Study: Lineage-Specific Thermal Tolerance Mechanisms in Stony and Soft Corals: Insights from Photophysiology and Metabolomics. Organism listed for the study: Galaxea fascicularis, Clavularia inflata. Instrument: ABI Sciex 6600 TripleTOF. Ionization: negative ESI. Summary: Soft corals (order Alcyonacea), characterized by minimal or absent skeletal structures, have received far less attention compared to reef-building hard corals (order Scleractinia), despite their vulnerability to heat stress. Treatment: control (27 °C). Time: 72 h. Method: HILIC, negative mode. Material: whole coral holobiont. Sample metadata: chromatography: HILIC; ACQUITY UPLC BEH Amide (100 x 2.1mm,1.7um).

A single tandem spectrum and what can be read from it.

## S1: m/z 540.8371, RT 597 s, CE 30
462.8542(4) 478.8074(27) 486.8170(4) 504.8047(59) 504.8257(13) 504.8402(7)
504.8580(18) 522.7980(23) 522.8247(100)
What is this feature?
Precursor loses H2O to 522.8247, HCl to 504.8580.
